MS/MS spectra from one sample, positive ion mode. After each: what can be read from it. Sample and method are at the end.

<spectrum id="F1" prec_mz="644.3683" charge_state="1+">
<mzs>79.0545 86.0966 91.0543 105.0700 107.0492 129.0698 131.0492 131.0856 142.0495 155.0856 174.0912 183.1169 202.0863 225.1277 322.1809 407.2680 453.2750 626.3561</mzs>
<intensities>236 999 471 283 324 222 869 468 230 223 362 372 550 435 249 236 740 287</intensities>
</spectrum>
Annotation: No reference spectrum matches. Formula: undetermined. Mass differences fit H2O to 626.3561. By mass alone: 155.0856 C12H11+, 142.0495 C6H8NO3+, 131.0856 C10H11+, 129.0698 C10H9+, 107.0492 C7H7O+, 105.0700 C8H9+, 91.0543 C7H7+, 86.0966 C5H12N+, 79.0545 C6H7+. Retention 322 s.

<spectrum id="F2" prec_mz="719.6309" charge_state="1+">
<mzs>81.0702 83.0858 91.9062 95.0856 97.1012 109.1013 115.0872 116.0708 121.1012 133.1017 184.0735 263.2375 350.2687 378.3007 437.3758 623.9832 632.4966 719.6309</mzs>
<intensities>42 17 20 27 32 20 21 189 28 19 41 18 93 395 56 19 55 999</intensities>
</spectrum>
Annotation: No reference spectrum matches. Candidate ion formulas, none certain: C44H83N2O5+ 0.34. By mass alone: 121.1012 C9H13+, 116.0708 C5H10NO2+, 115.0872 C5H11N2O+, 109.1013 C8H13+, 97.1012 C7H13+, 95.0856 C7H11+, 81.0702 C6H9+. Retention 330 s.

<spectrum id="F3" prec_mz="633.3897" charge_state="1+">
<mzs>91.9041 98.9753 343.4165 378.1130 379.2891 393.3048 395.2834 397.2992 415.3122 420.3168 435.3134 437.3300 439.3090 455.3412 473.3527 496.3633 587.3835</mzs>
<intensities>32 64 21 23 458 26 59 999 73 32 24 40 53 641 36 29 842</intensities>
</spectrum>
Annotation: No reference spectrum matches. Candidate ion formulas, none certain: C38H53N2O6+ 0.55; C29H63O10P2+ 0.22. The first would be C38H52N2O6 as [M+H]+. If C38H53N2O6+: peaks explained: 587.3835 C37H51N2O4+, 455.3412 C32H43N2+, 415.3122 C29H39N2+. Mass differences fit CH2O2 to 587.3835. Retention 339 s.

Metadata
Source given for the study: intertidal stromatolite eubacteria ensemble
Mass spectrometer: Q Exactive
Preparation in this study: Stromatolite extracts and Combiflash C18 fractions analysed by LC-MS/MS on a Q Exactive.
Setting: intertidal pool
Flag: 10
Material: stromatolite
Title: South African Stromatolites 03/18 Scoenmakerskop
